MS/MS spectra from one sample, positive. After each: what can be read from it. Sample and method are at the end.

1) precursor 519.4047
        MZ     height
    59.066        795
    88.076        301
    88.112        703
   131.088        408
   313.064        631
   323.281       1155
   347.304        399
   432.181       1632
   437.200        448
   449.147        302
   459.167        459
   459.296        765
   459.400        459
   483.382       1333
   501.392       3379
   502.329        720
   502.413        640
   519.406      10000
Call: Best ion formula, uncertain: C32H55O5+. This scan alone may not settle the call. tR 1.3 min.

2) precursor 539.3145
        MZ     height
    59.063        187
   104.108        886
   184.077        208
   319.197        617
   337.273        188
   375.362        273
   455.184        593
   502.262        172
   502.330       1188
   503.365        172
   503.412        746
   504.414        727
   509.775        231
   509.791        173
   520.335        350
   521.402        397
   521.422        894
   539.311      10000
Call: Small ions: 104.108 C5H14NO+. tR 1.3 min.

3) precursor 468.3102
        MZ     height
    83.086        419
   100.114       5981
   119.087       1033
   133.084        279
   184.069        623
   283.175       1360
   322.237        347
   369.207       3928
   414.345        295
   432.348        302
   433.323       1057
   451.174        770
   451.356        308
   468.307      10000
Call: Small ions: 119.087 C9H11+, 83.086 C6H11+. tR 1.3 min.

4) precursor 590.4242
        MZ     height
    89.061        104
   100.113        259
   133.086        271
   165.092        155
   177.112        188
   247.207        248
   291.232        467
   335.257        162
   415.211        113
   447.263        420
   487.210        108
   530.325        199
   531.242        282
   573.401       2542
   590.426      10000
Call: Precursor loses NH3 to 573.401. [M+NH4]+ of C31H56O9; a weak lead is CCCCCCCCCc1ccc(OCCOCCOCCOCCOCCOCCOCCOCCO)cc1 or something close to it. Estimated probability 0.52. tR 1.4 min.
Ranked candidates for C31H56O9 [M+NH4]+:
CCCCCCCCCc1ccc(OCCOCCOCCOCCOCCOCCOCCOCCO)cc1 (0.43)
CCCCCCC(C)(C)c1ccc(OCCOCCOCCOCCOCCOCCOCCOCCO)cc1 (0.11)
CCCCC(CCCC)c1ccc(OCCOCCOCCOCCOCCOCCOCCOCCO)cc1 (0.04)
CCC(C)CCC(CC)c1ccc(OCCOCCOCCOCCOCCOCCOCCOCCO)cc1 (0.04)
something else (0.38)

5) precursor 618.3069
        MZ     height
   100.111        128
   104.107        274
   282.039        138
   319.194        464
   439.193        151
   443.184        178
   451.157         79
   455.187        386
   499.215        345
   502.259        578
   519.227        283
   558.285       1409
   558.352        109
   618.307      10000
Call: Precursor loses C2H4O2 to 558.285. Small ions: 104.107 C5H14NO+, 100.111 C6H14N+. Ranked ion formulas (unconfirmed): C36H44NO8+ (86% of fragment height). tR 1.4 min.

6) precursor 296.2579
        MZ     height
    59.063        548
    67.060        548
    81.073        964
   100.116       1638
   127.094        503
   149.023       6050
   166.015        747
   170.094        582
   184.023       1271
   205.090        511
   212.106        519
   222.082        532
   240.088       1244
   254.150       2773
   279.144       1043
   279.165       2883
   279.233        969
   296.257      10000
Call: Precursor loses NH3 to 279.233. Best ion formula, uncertain: C18H34NO2+. tR 1.4 min.

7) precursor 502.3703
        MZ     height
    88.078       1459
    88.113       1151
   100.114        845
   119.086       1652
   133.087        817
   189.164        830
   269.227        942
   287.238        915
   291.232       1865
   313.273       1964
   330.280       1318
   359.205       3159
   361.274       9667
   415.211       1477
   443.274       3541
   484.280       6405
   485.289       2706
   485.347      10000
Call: Precursor loses NH3 to 485.347. Best ion formula, uncertain: C27H52NO7+. This scan alone may not settle the call. tR 1.4 min.

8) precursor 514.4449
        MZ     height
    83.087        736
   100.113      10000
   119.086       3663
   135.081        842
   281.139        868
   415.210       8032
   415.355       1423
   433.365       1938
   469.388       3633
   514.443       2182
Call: Precursor loses C2H7N to 469.388. Small ions: 135.081 C9H11O+, 119.086 C9H11+, 100.113 C6H14N+, 83.087 C6H11+. tR 1.4 min.

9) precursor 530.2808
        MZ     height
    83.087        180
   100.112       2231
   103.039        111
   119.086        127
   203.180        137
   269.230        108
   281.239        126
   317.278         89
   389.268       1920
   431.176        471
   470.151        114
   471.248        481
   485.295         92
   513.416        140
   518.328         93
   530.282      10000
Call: Small ions: 119.086 C9H11+, 100.112 C6H14N+. tR 1.5 min.

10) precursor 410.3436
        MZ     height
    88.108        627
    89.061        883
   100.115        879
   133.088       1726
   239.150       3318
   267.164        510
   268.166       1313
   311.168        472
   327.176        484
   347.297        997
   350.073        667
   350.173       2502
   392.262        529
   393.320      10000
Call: Precursor loses NH3 to 393.320. Small ions: 89.061 C4H9O2+. tR 1.5 min.

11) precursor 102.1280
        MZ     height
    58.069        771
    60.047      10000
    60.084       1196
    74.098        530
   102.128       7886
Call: Best ion formula, uncertain: C6H16N+. tR 1.5 min.

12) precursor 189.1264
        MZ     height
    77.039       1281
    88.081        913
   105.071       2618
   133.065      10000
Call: Precursor loses C4H8 to 133.065. Small ions: 105.071 C8H9+, 77.039 C6H5+. Ranked ion formulas (unconfirmed): C13H17O+ (81% of fragment height). tR 1.5 min.

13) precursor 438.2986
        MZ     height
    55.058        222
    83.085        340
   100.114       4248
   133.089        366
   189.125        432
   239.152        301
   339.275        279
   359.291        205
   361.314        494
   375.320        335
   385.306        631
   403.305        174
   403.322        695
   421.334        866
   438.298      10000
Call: Best ion formula, uncertain: C21H45NO6P+. The call may need more than this one scan. tR 1.5 min.

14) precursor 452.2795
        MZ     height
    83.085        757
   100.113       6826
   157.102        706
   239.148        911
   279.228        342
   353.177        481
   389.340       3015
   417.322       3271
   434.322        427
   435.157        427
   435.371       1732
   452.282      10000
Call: Small ions: 157.102 C12H13+, 100.113 C6H14N+, 83.085 C6H11+. tR 1.5 min.

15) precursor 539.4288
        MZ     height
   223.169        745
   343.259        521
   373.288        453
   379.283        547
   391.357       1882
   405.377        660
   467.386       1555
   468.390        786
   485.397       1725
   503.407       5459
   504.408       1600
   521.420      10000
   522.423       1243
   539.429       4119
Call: Precursor loses H2O to 521.420, 2 H2O to 503.407, 3 H2O to 485.397. Assigned ions: 521.420 C32H57O5+, 503.407 C32H55O4+, 391.357 C26H47O2+. Best ion formula, uncertain: C32H59O6+. Estimated probability 0.66. tR 1.5 min.
Ranked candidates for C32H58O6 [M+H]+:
13,20-dioxodotriacontanedioic acid, O=C(O)CCCCCCCCCCCC(=O)CCCCCCC(=O)CCCCCCCCCCCC(=O)O (0.13)
something else (0.87)

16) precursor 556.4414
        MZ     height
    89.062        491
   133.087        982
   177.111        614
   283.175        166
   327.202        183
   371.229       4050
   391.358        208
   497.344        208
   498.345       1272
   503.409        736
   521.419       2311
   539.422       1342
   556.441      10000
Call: [M+NH4]+ of C28H58O9; a weak lead is Octaethylene glycol monododecyl ether, CCCCCCCCCCCCOCCOCCOCCOCCOCCOCCOCCOCCO or something close to it. tR 1.5 min.

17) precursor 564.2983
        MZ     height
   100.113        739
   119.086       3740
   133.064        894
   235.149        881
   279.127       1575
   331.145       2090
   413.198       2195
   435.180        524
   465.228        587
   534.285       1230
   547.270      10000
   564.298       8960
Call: Best ion formula, uncertain: C33H42NO7+. Estimated probability 0.57. tR 1.5 min.

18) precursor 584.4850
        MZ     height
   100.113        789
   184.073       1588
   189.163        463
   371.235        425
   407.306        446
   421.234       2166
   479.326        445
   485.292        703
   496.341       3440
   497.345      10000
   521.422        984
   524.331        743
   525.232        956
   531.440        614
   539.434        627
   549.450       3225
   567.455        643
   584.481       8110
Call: Precursor loses H2O + NH3 to 549.450. Small ions: 100.113 C6H14N+. tR 1.5 min.

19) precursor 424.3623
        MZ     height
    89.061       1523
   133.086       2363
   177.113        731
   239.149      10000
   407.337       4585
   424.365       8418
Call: Precursor loses NH3 to 407.337. Fragment formulas: 407.337 C22H47O6+, 239.149 C10H23O6+. [M+NH4]+ of C22H46O6; probably Laureth-5, CCCCCCCCCCCCOCCOCCOCCOCCOCCO or a near isomer. Likely class: Organooxygen compounds. Estimated probability 0.78. tR 1.7 min.
Ranked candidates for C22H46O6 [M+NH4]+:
Laureth-5, CCCCCCCCCCCCOCCOCCOCCOCCOCCO (0.78)
CCCCCCCCCCC(C)OCCOCCOCCOCCOCCO (0.04)
something else (0.18)

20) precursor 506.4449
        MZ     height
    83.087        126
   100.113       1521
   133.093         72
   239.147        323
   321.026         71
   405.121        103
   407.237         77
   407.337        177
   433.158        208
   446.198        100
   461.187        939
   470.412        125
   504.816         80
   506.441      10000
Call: Small ions: 100.113 C6H14N+, 83.087 C6H11+. tR 1.7 min.

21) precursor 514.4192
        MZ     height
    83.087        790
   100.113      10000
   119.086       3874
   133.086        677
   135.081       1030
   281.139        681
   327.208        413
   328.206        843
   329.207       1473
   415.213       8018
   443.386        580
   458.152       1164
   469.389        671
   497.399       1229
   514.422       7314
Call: Small ions: 119.086 C9H11+, 100.113 C6H14N+. tR 1.7 min.

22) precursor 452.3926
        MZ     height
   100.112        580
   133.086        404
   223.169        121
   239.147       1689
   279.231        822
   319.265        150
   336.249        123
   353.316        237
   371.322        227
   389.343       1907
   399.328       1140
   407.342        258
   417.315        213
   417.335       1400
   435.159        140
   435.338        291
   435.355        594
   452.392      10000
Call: Best ion formula, uncertain: C24H54NO6+. This scan alone may not settle the call. tR 1.7 min.

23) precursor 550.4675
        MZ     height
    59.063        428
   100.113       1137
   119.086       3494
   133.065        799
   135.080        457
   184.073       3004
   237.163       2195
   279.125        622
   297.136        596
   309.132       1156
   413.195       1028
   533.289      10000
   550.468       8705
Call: Small ions: 119.086 C9H11+, 100.113 C6H14N+. tR 1.7 min.

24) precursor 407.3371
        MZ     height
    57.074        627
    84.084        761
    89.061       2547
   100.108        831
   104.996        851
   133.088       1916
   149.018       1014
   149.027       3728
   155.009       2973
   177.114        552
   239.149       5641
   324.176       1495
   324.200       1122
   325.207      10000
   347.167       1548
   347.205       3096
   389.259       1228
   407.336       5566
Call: Ion formula C22H47O6+; adduct and structure open. This scan alone may not settle the call. tR 1.8 min.

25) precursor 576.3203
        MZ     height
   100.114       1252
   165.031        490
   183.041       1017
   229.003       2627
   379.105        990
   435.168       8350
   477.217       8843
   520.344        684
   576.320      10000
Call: Ranked ion formulas (unconfirmed): C28H52NO7P2+ (85% of fragment height). tR 1.8 min.

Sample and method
Source: Homo sapiens
Sample metadata: treatment: peak exercise; material: plasma; clinical group: healthy control; method: reversed-phase LC-MS, positive mode, QTOF
Project: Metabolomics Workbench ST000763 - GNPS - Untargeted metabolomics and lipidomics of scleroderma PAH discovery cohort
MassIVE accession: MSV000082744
